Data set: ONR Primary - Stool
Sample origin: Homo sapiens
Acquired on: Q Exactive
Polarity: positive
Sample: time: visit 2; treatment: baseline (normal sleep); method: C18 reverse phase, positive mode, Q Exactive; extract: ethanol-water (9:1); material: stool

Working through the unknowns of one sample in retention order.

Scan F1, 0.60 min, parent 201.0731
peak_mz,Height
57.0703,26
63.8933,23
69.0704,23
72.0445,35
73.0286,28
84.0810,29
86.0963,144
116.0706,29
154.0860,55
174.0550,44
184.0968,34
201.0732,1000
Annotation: By mass alone: 73.0286 C3H5O2+, 72.0445 C3H6NO+, 69.0704 C5H9+, 57.0703 C4H9+. Formula: undetermined. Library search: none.

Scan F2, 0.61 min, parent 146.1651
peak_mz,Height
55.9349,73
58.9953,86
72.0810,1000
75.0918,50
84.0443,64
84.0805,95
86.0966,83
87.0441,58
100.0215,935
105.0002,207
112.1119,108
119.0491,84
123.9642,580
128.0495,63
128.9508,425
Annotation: Likely formula C7H19N3 ([M+H]+, ion C7H20N3+). Much of the strong signal is not assigned to this ion.

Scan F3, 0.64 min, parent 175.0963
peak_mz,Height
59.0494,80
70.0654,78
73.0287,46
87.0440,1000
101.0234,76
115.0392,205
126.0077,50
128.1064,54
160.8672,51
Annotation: Likely formula C8H14O4 ([M+H]+, ion C8H15O4+). Confidence 0.85.
Peak assignments: 115.0392 = C5H7O3+; 101.0234 = C4H5O3+; 87.0440 = C4H7O2+; 73.0287 = C3H5O2+; 59.0494 = C3H7O+

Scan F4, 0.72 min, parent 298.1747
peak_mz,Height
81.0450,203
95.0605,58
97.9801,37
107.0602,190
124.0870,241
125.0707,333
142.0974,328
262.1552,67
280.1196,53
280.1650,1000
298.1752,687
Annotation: Likely formula C14H23N3O4 ([M+H]+, ion C14H24N3O4+). Confidence 0.84.
Candidates for C14H23N3O4 [M+H]+, with the chance of each: O=C(O)CCCCCCC(=O)NC(CO)Cc1cnc[nH]1 (in silico) (0.17); none of these (0.83)
Peak assignments: 298.1752 = precursor; 280.1650 = C14H22N3O3+; 262.1552 = C14H20N3O2+; 142.0974 = C6H12N3O+; 125.0707 = C6H9N2O+; 124.0870 = C6H10N3+; 107.0602 = C6H7N2+; 95.0605 = C5H7N2+; 81.0450 = C4H5N2+

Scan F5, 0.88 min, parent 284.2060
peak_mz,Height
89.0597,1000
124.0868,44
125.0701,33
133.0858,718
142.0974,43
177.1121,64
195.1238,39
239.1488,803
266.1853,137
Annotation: Tentatively 3,6,9,12,15-Pentaoxaheptadecan-1-ol, CCOCCOCCOCCOCCOCCO (C12H26O6, [M+NH4]+). Class: Organooxygen compounds. Confidence 0.54.
Candidates for C12H26O6 [M+NH4]+, with the chance of each: 3,6,9,12,15-Pentaoxaheptadecan-1-ol, CCOCCOCCOCCOCCOCCO (0.54); none of these (0.46)
Peak assignments: 239.1488 = C10H23O6+; 89.0597 = C4H9O2+

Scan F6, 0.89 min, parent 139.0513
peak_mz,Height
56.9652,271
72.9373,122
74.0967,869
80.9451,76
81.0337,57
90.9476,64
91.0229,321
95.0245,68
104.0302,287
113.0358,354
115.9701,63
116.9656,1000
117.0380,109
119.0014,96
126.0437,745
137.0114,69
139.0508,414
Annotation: By mass alone: 95.0245 C4H3N2O+, 81.0337 C5H5O+. Formula: undetermined. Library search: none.

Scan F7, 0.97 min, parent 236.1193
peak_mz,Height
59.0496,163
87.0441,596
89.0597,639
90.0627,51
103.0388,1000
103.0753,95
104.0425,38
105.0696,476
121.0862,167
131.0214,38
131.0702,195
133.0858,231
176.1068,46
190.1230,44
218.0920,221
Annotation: By mass alone: 105.0696 C8H9+. Formula: undetermined. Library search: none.

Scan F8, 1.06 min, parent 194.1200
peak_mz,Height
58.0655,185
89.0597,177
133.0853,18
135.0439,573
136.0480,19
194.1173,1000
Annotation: Likely formula C11H15NO2 ([M+H]+, ion C11H16NO2+). Confidence 0.83.
Candidates for C11H15NO2 [M+H]+, with the chance of each: Butyl 4-aminobenzoate, CCCCOC(=O)c1ccc(N)cc1 (0.20); pentyl pyridine-4-carboxylate, CCCCCOC(=O)c1ccncc1 (0.04); none of these (0.76)
Peak assignments: 194.1173 = precursor; 135.0439 = C8H7O2+; 58.0655 = C3H8N+

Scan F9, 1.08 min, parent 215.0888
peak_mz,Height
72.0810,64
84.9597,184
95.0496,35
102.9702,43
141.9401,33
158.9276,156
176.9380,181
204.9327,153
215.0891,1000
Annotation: By mass alone: 72.0810 C4H10N+. Formula: undetermined. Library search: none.

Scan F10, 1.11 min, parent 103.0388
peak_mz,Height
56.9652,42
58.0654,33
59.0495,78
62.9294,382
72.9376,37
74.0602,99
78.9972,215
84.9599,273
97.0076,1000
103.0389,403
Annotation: Likely formula C4H6O3 ([M+H]+, ion C4H7O3+). Much of the strong signal is not assigned to this ion.

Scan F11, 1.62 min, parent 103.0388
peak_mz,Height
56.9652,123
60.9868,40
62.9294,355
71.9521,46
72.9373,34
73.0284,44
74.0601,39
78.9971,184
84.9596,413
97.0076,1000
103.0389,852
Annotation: Likely formula C4H6O3 ([M+H]+, ion C4H7O3+). Much of the strong signal is not assigned to this ion.

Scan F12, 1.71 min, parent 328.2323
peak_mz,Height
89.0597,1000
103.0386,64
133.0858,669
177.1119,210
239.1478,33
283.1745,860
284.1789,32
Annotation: Tentatively CCOCCOCCOCCOCCOCCOCCO (C14H30O7, [M+NH4]+). Class: Organooxygen compounds. Confidence 0.63.
Candidates for C14H30O7 [M+NH4]+, with the chance of each: CCOCCOCCOCCOCCOCCOCCO (0.63); none of these (0.37)
Peak assignments: 283.1745 = C12H27O7+; 177.1119 = C8H17O4+; 103.0386 = C4H7O3+; 89.0597 = C4H9O2+

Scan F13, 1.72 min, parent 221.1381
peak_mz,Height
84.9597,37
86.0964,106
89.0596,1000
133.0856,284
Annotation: By mass alone: 89.0596 C4H9O2+, 86.0964 C5H12N+. Formula: undetermined. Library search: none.

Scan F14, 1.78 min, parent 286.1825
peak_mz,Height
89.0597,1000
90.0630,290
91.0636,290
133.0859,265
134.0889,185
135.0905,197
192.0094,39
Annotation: By mass alone: 89.0597 C4H9O2+. Formula: undetermined. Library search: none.

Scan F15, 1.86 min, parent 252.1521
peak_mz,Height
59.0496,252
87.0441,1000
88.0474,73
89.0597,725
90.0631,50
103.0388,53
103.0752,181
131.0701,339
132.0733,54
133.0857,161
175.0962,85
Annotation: Likely formula C11H22O6 ([M+H]+, ion C11H23O6+). The selected precursor is its M+1 isotope peak. Confidence 0.89.

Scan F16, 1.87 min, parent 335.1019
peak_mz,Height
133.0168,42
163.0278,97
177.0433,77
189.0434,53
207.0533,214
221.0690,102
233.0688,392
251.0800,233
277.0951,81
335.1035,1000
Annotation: Likely metal adduct ion. Confidence 0.61.

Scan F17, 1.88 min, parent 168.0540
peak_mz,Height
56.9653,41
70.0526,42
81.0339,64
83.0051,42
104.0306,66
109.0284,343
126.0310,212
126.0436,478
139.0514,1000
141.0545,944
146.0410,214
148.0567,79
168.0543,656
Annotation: Mass differences fit C2H2O to 126.0436. By mass alone: 109.0284 C6H5O2+. Formula: undetermined. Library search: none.

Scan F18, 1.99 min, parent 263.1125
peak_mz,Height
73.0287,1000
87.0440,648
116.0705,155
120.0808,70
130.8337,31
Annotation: By mass alone: 120.0808 C8H10N+, 116.0705 C5H10NO2+, 87.0440 C4H7O2+, 73.0287 C3H5O2+. Tentative formulas, best first: C12H15N4O3+ (score 0.08, explains 93%). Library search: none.

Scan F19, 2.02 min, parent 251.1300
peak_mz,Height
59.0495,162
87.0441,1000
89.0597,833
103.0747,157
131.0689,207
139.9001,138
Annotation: By mass alone: 89.0597 C4H9O2+, 87.0441 C4H7O2+, 59.0495 C3H7O+. Tentative formulas, best first: C11H23O4S+ (score 0.28, explains 77%). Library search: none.

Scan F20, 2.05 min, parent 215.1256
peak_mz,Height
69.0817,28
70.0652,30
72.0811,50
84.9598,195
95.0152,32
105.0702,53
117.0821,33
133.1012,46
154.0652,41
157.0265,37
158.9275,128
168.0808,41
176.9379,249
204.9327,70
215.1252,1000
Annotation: By mass alone: 72.0811 C4H10N+, 70.0652 C4H8N+. Formula: undetermined. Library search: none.

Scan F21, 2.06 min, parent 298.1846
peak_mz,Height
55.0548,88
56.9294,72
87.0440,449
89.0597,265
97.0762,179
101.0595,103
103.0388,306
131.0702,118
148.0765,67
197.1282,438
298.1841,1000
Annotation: By mass alone: 101.0595 C5H9O2+, 97.0762 C5H9N2+, 89.0597 C4H9O2+, 87.0440 C4H7O2+, 55.0548 C4H7+. Formula: undetermined. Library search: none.

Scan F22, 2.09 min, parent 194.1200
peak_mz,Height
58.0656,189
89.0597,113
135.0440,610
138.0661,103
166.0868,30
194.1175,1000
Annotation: Likely formula C11H15NO2 ([M+H]+, ion C11H16NO2+). Confidence 0.84.
Candidates for C11H15NO2 [M+H]+, with the chance of each: Butyl 4-aminobenzoate, CCCCOC(=O)c1ccc(N)cc1 (0.17); pentyl pyridine-4-carboxylate, CCCCCOC(=O)c1ccncc1 (0.04); none of these (0.79)
Peak assignments: 194.1175 = precursor; 166.0868 = C9H12NO2+; 135.0440 = C8H7O2+; 58.0656 = C3H8N+
